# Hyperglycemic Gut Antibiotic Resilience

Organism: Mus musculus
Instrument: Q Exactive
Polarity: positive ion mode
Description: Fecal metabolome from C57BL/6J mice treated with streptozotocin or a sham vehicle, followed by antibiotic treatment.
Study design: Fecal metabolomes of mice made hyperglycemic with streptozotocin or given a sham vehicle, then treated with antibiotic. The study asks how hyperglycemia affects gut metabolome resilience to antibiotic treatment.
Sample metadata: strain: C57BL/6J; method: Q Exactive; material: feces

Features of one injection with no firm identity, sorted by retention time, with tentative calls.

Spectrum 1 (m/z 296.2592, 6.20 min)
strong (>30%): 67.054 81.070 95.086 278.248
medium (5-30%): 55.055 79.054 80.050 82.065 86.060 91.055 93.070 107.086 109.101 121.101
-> Tentatively the lipid SPB 18:3;O2 (C18H33NO2, [M+H]+). (p = 0.60).
Peaks: 55.055 = C4H7+; 67.054 = C5H7+; 79.054 = C6H7+; 80.050 = C5H6N+; 81.070 = C6H9+; 82.065 = C5H8N+; 86.060 = C4H8NO+; 91.055 = C7H7+; 93.070 = C7H9+; 95.086 = C7H11+; 107.086 = C8H11+ (loss of C10H23NO2); 109.101 = C8H13+ (loss of C10H21NO2); 121.101 = C9H13+ (loss of C9H21NO2); 278.248 = C18H32NO+ (loss of H2O)

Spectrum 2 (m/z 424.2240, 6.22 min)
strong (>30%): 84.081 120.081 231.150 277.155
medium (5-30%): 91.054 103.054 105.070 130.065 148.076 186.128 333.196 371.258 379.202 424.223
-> C24H30N3O4+; most likely C24H29N3O4 as [M+H]+. No structure assigned. Class: Carboxylic acids and derivatives. (p = 0.76).
Peaks: 84.081 = C5H10N+; 91.054 = C7H7+; 103.054 = C8H7+; 105.070 = C8H9+; 120.081 = C8H10N+; 130.065 = C9H8N+; 148.076 = C9H10NO+; 186.128 = C13H16N+; 231.150 = C14H19N2O+ (loss of C10H11NO3); 277.155 = C15H21N2O3+ (loss of C9H9NO); 333.196 = C22H25N2O+ (loss of C2H5NO3); 379.202 = C23H27N2O3+ (loss of CH3NO); 424.223 = precursor

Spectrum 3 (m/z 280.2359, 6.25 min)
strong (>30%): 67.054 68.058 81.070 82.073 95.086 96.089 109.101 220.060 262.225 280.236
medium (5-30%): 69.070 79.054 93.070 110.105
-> The ion is C18H31O2+. Class: Fatty Acyls. What was isolated is the M+1 isotope of that ion. (p = 0.98)

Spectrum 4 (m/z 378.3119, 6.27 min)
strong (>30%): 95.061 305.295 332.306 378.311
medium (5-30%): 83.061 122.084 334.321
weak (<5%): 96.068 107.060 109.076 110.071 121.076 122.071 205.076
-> Best ion formula, uncertain: C22H40N3O2+. This scan alone may not settle the call. (p = 0.90).
Peaks: 83.061 = C4H7N2+; 95.061 = C5H7N2+; 107.060 = C6H7N2+; 109.076 = C6H9N2+; 110.071 = C5H8N3+; 121.076 = C7H9N2+; 122.071 = C6H8N3+; 122.084 = C7H10N2+•; 305.295 = C20H37N2+ (loss of C2H3NO2); 332.306 = C21H38N3+ (loss of CH2O2); 378.311 = precursor
Chance of each structure for C22H39N3O2 [M+H]+: CCCCCCC=CCCCCCCCCNC(Cc1cnc[nH]1)C(=O)O (in silico) (0.06); CCCCCCCCCCCCCCCC1NC(C(=O)O)Cc2[nH]cnc21 (in silico) (0.05); not listed (0.89)

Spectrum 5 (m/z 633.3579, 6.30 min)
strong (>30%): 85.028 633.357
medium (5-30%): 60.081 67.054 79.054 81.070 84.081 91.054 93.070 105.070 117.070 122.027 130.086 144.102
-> Small ions: 144.102 C7H14NO2+, 130.086 C6H12NO2+, 117.070 C9H9+, 105.070 C8H9+, 93.070 C7H9+, 91.054 C7H7+, 85.028 C4H5O2+, 84.081 C5H10N+, 81.070 C6H9+, 79.054 C6H7+, 67.054 C5H7+, 60.081 C3H10N+. Commonly read as 91.054 (benzyl or tropylium), 85.028 (the acylcarnitine marker), though other structures fit. Ranked ion formulas (unconfirmed): C34H53N2O7S+ (score 0.32, explains 100%). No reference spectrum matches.

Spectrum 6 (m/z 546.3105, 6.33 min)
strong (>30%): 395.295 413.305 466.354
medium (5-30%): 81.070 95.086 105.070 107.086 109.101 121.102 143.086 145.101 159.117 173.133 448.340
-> The ion is C27H48NO8S+.

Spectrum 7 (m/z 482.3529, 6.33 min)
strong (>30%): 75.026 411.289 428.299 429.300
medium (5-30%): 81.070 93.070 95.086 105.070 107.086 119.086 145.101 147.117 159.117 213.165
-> Small ions: 159.117 C12H15+, 147.117 C11H15+, 145.101 C11H13+, 119.086 C9H11+, 107.086 C8H11+, 105.070 C8H9+, 95.086 C7H11+, 93.070 C7H9+, 81.070 C6H9+. No formula scored well. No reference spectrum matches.

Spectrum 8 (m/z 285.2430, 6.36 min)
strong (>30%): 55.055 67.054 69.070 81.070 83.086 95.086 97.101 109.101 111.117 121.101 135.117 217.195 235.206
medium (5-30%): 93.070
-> The ion is C17H33O3+. Class: Fatty Acyls. (p = 1.00).
Peaks: 55.055 = C4H7+; 67.054 = C5H7+; 69.070 = C5H9+; 81.070 = C6H9+; 83.086 = C6H11+; 93.070 = C7H9+ (loss of C10H24O3); 95.086 = C7H11+ (loss of C10H22O3); 97.101 = C7H13+ (loss of C10H20O3); 109.101 = C8H13+ (loss of C9H20O3); 111.117 = C8H15+ (loss of C9H18O3); 121.101 = C9H13+ (loss of C8H20O3); 135.117 = C10H15+ (loss of C7H18O3); 217.195 = C16H25+ (loss of CH8O3); 235.206 = C16H27O+ (loss of CH6O2)

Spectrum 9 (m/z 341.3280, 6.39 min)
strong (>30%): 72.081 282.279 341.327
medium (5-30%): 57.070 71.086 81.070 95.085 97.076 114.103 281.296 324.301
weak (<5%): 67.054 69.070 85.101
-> C19H41N4O+; most likely C19H40N4O as [M+H]+. No structure assigned. Class: Carboximidic acids and derivatives. (p = 1.00).
Peaks: 57.070 = C4H9+; 67.054 = C5H7+; 69.070 = C5H9+; 71.086 = C5H11+; 72.081 = C4H10N+; 81.070 = C6H9+; 85.101 = C6H13+; 95.085 = C7H11+; 97.076 = C5H9N2+; 114.103 = C5H12N3+; 281.296 = C18H37N2+ (loss of CH4N2O); 282.279 = C18H36NO+ (loss of CH5N3); 324.301 = C19H38N3O+ (loss of NH3); 341.327 = precursor
Chance of each structure for C19H40N4O [M+H]+: N-[4-(diaminomethylideneamino)butyl]tetradecanamide, CCCCCCCCCCCCCC(=O)NCCCCN=C(N)N (0.21); not listed (0.79)

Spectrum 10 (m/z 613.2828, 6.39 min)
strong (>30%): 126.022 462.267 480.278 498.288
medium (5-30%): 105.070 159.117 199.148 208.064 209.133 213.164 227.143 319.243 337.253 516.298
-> The ion is C26H49N2O10S2+. Class: Steroids and steroid derivatives. (p = 0.97).
Peaks: 105.070 = C8H9+; 126.022 = C2H8NO3S+; 159.117 = C12H15+; 199.148 = C15H19+; 208.064 = C7H14NO4S+; 213.164 = C16H21+; 227.143 = C16H19O+; 516.298 = C26H46NO7S+ (loss of H3NO3S)

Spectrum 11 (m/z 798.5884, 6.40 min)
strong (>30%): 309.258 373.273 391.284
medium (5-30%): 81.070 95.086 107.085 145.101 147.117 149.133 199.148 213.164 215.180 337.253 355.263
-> Likely 12-Ketolithocholic acid, CC(CCC(=O)O)C1CCC2C3CCC4CC(O)CCC4(C)C3CC(=O)C12C or a close isomer (C24H38O4, [2M+NH4]+). Class: Steroids and steroid derivatives. This ion alone may not settle the call. (p = 0.78).
Peaks: 81.070 = C6H9+; 95.086 = C7H11+; 107.085 = C8H11+; 145.101 = C11H13+; 147.117 = C11H15+; 149.133 = C11H17+; 199.148 = C15H19+; 213.164 = C16H21+; 215.180 = C16H23+; 309.258 = C23H33+; 337.253 = C24H33O+; 355.263 = C24H35O2+; 373.273 = C24H37O3+; 391.284 = C24H39O4+

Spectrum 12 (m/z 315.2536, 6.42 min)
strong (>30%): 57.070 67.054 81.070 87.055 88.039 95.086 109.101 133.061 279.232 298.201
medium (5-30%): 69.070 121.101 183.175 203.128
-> C18H35O4+; most likely C18H34O4 as [M+H]+. No structure assigned. (p = 0.93).
Peaks: 57.070 = C4H9+; 67.054 = C5H7+; 69.070 = C5H9+; 81.070 = C6H9+; 95.086 = C7H11+; 109.101 = C8H13+; 121.101 = C9H13+ (loss of C9H22O4); 183.175 = C12H23O+ (loss of C6H12O3); 203.128 = C10H19O4+ (loss of C8H16); 279.232 = C18H31O2+ (loss of 2 H2O)
Chance of each structure for C18H34O4 [M+H]+: Dibutyl sebacate, CCCCOC(=O)CCCCCCCCC(=O)OCCCC (0.09); 10-octoxy-10-oxodecanoic acid, CCCCCCCCOC(=O)CCCCCCCCC(=O)O (0.04); not listed (0.87)

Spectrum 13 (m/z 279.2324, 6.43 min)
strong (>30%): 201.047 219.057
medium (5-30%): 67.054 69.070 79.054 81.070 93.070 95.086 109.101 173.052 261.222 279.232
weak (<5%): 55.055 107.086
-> The ion is C18H31O2+.

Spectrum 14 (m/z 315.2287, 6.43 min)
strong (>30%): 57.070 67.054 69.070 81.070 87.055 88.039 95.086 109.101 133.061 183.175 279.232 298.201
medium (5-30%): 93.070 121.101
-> Best ion formula, uncertain: C19H32NaO2+. (p = 0.72).
Peaks: 57.070 = C4H9+; 67.054 = C5H7+; 69.070 = C5H9+; 81.070 = C6H9+; 93.070 = C7H9+; 95.086 = C7H11+; 109.101 = C8H13+; 121.101 = C9H13+ (loss of C10H19NaO2); 183.175 = C12H23O+ (loss of C7H9NaO); 279.232 = C18H31O2+ (loss of CHNa)

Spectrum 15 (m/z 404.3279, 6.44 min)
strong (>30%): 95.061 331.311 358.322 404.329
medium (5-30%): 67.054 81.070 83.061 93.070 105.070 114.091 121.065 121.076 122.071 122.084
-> Best ion formula, uncertain: C24H42N3O2+. (p = 0.76).
Peaks: 67.054 = C5H7+; 81.070 = C6H9+; 83.061 = C4H7N2+; 93.070 = C7H9+; 95.061 = C5H7N2+; 105.070 = C8H9+; 114.091 = C6H12NO+; 121.065 = C8H9O+; 121.076 = C7H9N2+; 122.071 = C6H8N3+; 122.084 = C7H10N2+•; 331.311 = C22H39N2+ (loss of C2H3NO2); 358.322 = C23H40N3+ (loss of CH2O2); 404.329 = precursor

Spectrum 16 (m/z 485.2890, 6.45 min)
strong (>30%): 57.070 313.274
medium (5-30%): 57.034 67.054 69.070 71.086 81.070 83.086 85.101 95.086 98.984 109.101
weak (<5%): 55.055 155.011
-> Tentatively the lipid LPG 16:0 (C22H45O9P, [M+H]+). (p = 0.67).
Peaks: 57.034 = C3H5O+; 57.070 = C4H9+; 67.054 = C5H7+; 69.070 = C5H9+; 71.086 = C5H11+; 81.070 = C6H9+; 83.086 = C6H11+; 85.101 = C6H13+; 95.086 = C7H11+; 98.984 = H4O4P+; 109.101 = C8H13+; 313.274 = C19H37O3+ (loss of C3H9O6P)

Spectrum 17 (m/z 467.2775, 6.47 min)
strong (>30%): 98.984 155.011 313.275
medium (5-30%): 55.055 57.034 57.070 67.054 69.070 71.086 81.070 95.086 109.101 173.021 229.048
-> C22H44O8P+; most likely C22H43O8P as [M+H]+. No structure assigned. Class: Glycerophospholipids. (p = 0.89).
Peaks: 55.055 = C4H7+; 57.034 = C3H5O+; 57.070 = C4H9+; 67.054 = C5H7+; 69.070 = C5H9+; 71.086 = C5H11+; 81.070 = C6H9+; 95.086 = C7H11+; 98.984 = H4O4P+; 109.101 = C8H13+; 155.011 = C3H8O5P+; 173.021 = C3H10O6P+; 229.048 = C6H14O7P+; 313.275 = C19H37O3+ (loss of C3H7O5P)

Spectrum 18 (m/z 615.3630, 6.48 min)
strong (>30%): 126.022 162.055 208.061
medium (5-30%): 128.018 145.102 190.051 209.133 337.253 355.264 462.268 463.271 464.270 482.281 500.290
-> Best ion formula, uncertain: C34H51N2O8+. (p = 0.54).
Peaks: 145.102 = C11H13+; 162.055 = C9H8NO2+; 190.051 = C10H8NO3+; 208.061 = C10H10NO4+; 209.133 = C16H17+; 337.253 = C24H33O+; 355.264 = C24H35O2+; 463.271 = C26H39O7+ (loss of C8H12N2O); 464.270 = C33H36O2+•; 482.281 = C33H38O3+•; 500.290 = C28H40N2O6+•

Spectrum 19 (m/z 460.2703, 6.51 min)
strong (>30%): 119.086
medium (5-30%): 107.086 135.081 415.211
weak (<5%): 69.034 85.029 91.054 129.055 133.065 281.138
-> Best ion formula, uncertain: C26H38NO6+. This scan alone may not settle the call. (p = 0.69).
Peaks: 69.034 = C4H5O+; 91.054 = C7H7+; 107.086 = C8H11+; 119.086 = C9H11+; 135.081 = C9H11O+; 415.211 = C24H31O6+ (loss of C2H7N)

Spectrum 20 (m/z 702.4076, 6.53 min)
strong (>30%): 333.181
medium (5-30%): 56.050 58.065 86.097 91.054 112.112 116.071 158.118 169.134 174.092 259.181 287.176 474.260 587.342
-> C36H56N5O9+; most likely C36H55N5O9 as [M+H]+. No structure assigned. Class: Carboxylic acids and derivatives. (p = 0.76).
Peaks: 56.050 = C3H6N+; 58.065 = C3H8N+; 86.097 = C5H12N+; 91.054 = C7H7+; 112.112 = C7H14N+; 116.071 = C5H10NO2+; 158.118 = C8H16NO2+; 169.134 = C9H17N2O+; 174.092 = C11H12NO+; 259.181 = C16H23N2O+; 287.176 = C17H23N2O2+; 333.181 = C18H25N2O4+; 474.260 = C25H36N3O6+

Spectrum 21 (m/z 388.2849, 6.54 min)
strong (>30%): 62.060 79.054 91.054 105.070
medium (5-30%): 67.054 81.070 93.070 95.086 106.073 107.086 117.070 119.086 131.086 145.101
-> Tentatively the lipid NAE 22:6;O (C24H37NO3, [M+H]+). (p = 0.56).
Peaks: 62.060 = C2H8NO+; 67.054 = C5H7+; 79.054 = C6H7+; 81.070 = C6H9+; 91.054 = C7H7+; 93.070 = C7H9+; 95.086 = C7H11+; 105.070 = C8H9+; 107.086 = C8H11+; 117.070 = C9H9+; 119.086 = C9H11+; 131.086 = C10H11+; 145.101 = C11H13+

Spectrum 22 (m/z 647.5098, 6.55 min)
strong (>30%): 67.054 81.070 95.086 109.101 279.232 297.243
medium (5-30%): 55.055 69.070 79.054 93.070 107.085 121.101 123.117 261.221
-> Best ion formula, uncertain: C36H71O9+. This ion alone may not settle the call. (p = 0.89).
Peaks: 55.055 = C4H7+; 67.054 = C5H7+; 69.070 = C5H9+; 79.054 = C6H7+; 81.070 = C6H9+; 93.070 = C7H9+; 95.086 = C7H11+; 107.085 = C8H11+; 109.101 = C8H13+; 121.101 = C9H13+; 123.117 = C9H15+; 261.221 = C18H29O+; 279.232 = C18H31O2+; 297.243 = C18H33O3+

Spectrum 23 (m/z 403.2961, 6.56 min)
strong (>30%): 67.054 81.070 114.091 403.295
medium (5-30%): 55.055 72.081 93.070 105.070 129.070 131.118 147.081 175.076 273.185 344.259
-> Best ion formula, uncertain: C24H39N2O3+. (p = 0.52).
Peaks: 55.055 = C4H7+; 67.054 = C5H7+; 72.081 = C4H10N+; 81.070 = C6H9+; 93.070 = C7H9+; 105.070 = C8H9+; 114.091 = C6H12NO+; 129.070 = C10H9+; 131.118 = C6H15N2O+; 147.081 = C10H11O+; 175.076 = C11H11O2+; 273.185 = C18H25O2+ (loss of C6H14N2O); 344.259 = C22H34NO2+ (loss of C2H5NO); 403.295 = precursor

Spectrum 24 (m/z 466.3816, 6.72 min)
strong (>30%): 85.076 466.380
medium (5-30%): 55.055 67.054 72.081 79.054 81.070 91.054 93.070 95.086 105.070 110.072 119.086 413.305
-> Small ions: 119.086 C9H11+, 110.072 C5H8N3+, 105.070 C8H9+, 95.086 C7H11+, 93.070 C7H9+, 91.054 C7H7+, 85.076 C4H9N2+, 81.070 C6H9+, 79.054 C6H7+, 72.081 C4H10N+, 67.054 C5H7+, 55.055 C4H7+. Commonly read as 110.072 (histidine immonium), 91.054 (benzyl or tropylium), though other structures fit. No formula scored well. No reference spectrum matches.

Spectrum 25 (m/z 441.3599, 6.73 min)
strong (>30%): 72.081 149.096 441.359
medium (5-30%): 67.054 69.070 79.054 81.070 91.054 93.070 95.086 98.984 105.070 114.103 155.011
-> C27H45N4O+; most likely C27H44N4O as [M+H]+. No structure assigned. (p = 0.89).
Peaks: 67.054 = C5H7+; 69.070 = C5H9+; 72.081 = C4H10N+; 79.054 = C6H7+; 81.070 = C6H9+; 91.054 = C7H7+; 93.070 = C7H9+; 95.086 = C7H11+; 105.070 = C8H9+; 114.103 = C5H12N3+; 149.096 = C10H13O+; 441.359 = precursor

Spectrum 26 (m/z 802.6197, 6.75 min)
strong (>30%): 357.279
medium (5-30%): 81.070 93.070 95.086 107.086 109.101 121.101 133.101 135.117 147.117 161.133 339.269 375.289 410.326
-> Best ion formula, uncertain: C48H84NO8+. This ion alone may not settle the call. (p = 0.89).
Peaks: 81.070 = C6H9+; 93.070 = C7H9+; 95.086 = C7H11+; 107.086 = C8H11+; 109.101 = C8H13+; 121.101 = C9H13+; 133.101 = C10H13+; 135.117 = C10H15+; 147.117 = C11H15+; 161.133 = C12H17+; 339.269 = C24H35O+; 357.279 = C24H37O2+; 375.289 = C24H39O3+; 410.326 = C24H44NO4+

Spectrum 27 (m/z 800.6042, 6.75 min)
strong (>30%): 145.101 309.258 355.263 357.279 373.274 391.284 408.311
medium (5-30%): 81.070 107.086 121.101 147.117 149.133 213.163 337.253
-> Small ions: 149.133 C11H17+, 147.117 C11H15+, 145.101 C11H13+, 121.101 C9H13+, 107.086 C8H11+, 81.070 C6H9+. No formula scored well. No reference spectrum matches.

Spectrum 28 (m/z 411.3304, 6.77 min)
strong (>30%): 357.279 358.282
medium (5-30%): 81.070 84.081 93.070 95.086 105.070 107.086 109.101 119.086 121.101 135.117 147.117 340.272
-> The ion is C24H44NO4+. Class: Steroids and steroid derivatives. What was isolated is the M+1 isotope of that ion. (p = 0.96)

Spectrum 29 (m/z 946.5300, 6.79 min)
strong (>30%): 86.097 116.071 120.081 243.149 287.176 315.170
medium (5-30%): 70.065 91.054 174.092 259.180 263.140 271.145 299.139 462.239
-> Small ions: 120.081 C8H10N+, 116.071 C5H10NO2+, 91.054 C7H7+, 86.097 C5H12N+, 70.065 C4H8N+. Commonly read as 120.081 (phenylalanine immonium), 91.054 (benzyl or tropylium), 86.097 (leucine or isoleucine immonium), though other structures fit. No formula scored well. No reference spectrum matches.
